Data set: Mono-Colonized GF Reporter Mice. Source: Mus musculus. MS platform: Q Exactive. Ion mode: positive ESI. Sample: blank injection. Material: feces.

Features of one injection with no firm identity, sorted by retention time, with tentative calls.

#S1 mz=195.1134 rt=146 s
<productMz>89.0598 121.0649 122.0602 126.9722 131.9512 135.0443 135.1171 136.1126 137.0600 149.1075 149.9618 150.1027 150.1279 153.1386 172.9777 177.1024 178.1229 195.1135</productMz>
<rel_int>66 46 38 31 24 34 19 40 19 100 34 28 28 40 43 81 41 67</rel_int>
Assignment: Candidate ion formulas, none certain: C10H15N2O2+, score 0.79. Top candidate: [M+H]+ of C10H14N2O2. Under C10H15N2O2+: assigned ions: 177.1024 C10H13N2O+, 149.1075 C9H13N2+, 136.1126 C9H14N+, 121.0649 C8H9O+. Neutral losses: H2O to 177.1024, CH2O2 to 149.1075.

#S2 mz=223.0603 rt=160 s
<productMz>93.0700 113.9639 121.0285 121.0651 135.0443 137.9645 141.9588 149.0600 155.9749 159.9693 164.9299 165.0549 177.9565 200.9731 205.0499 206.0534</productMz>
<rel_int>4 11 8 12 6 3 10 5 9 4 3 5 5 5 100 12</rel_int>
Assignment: Assigned ions: 205.0499 C11H9O4+, 135.0443 C8H7O2+, 121.0651 C8H9O+, 121.0285 C7H5O2+. Ion C11H11O5+, likely [M+H]+ of C11H10O5; structure open.

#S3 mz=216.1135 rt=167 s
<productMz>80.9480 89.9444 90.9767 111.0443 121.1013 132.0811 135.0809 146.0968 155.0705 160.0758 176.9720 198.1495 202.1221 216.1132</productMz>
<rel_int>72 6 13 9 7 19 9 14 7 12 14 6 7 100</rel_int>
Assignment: Fragments with one fitting formula: 146.0968 C10H12N+, 135.0809 C9H11O+, 132.0811 C9H10N+.

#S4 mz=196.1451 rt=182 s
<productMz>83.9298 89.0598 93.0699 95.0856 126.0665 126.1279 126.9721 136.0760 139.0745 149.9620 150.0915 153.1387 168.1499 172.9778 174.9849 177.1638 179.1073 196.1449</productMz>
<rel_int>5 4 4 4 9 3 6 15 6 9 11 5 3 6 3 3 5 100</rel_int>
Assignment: Neutral losses: CO to 168.1499, HNCO to 153.1387. Fragments with one fitting formula: 150.0915 C9H12NO+, 136.0760 C8H10NO+, 126.0665 C5H8N3O+.

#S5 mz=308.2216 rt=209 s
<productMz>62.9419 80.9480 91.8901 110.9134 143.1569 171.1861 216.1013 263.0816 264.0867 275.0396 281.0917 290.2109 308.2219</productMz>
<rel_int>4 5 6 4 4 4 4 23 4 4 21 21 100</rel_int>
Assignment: Neutral losses: H2O to 290.2109. Fragments with one fitting formula: 171.1861 C10H23N2+.

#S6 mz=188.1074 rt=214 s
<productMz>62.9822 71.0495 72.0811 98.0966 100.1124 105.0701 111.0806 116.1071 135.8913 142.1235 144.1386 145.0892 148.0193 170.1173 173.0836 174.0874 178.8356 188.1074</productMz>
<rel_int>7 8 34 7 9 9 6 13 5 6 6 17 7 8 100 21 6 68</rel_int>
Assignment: Fragments: 111.0806 C7H11O+, 105.0701 C8H9+, 72.0811 C4H10N+, 71.0495 C4H7O+. Ion C12H14NO+, likely [M+H]+ of C12H13NO; structure open.

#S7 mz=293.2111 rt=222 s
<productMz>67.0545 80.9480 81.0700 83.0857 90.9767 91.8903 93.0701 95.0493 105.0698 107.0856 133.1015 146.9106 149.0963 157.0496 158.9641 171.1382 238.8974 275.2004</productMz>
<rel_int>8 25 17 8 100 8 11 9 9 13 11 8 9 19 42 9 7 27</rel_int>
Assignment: Best ion formula, uncertain: C18H29O3+. This ion alone may not settle the call. Some main peaks are unassigned, so the spectrum may be mixed.

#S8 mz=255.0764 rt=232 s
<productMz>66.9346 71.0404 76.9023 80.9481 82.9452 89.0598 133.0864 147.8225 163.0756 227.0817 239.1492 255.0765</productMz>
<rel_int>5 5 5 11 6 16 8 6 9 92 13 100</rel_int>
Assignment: Best ion formula, uncertain: C14H11N2O3+.
